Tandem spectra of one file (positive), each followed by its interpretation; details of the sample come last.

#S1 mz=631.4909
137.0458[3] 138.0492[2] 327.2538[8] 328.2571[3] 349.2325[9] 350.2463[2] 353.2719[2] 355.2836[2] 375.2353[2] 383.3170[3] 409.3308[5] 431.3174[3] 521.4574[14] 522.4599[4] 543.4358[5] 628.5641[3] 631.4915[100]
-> Best ion formula, uncertain: C37H68NaO6+. A better scan would help confirm this. Elutes at 12.5 min.

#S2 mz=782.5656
86.0970[7][C5H12N+] 146.9818[100][C2H5NaO4P+] 184.0737[71] 185.0765[4] 239.2377[3] 465.2398[4] 467.2509[3] 575.5060[17][C37H67O4+] 576.5089[7] 577.5187[22] 578.5203[9] 597.4863[37] 598.4882[16] 599.5007[37][C37H68NaO4+ (loss of C5H14NO4P)] 600.5043[14] 721.4788[38] 722.4817[18] 723.4922[46][C39H73NaO8P+ (loss of C3H9N)] 724.4986[19] 725.4971[4] 780.5512[62] 782.5659[76][precursor]
-> Likely the lipid PC 34:1 (C42H82NO8P, [M+Na]+). Elutes at 13.1 min.

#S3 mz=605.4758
155.1436[2][C10H19O+] 183.1738[3][C12H23O+] 211.2071[2] 299.2263[4] 321.2052[2][C17H30NaO4+] 327.2538[10][C19H35O4+] 328.2617[2] 349.2333[4] 355.2849[7][C21H39O4+] 356.2941[2] 377.2675[3][C21H38NaO4+] 383.3139[9][C21H44NaO4+] 384.3175[2] 405.3050[4] 433.3336[2] 495.4420[13][C31H59O4+ (loss of C4H7NaO2)] 496.4436[6] 497.4455[2] 517.4224[7][C31H58NaO4+ (loss of C4H8O2)] 518.4269[2] 603.4448[2] 605.4754[100][precursor]
-> Best ion formula, uncertain: C35H66NaO6+. Elutes at 12.5 min.

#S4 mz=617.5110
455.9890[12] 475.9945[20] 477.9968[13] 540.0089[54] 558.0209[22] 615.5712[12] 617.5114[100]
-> Reads as inorganic or metal-containing ion. A better scan would help confirm this. Elutes at 12.8 min.

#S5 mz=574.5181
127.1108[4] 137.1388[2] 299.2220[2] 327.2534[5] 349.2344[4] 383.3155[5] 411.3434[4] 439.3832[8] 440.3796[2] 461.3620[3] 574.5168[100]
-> Composition C35H69NNaO3+; not identified further. This ion alone may not settle the call. Elutes at 11.7 min.

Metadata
Source given for the study: food metagenome
MS platform: maXis
Run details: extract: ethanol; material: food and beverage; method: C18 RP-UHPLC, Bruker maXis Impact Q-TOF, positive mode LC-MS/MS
Dataset: Global Foodomics dataset 3500
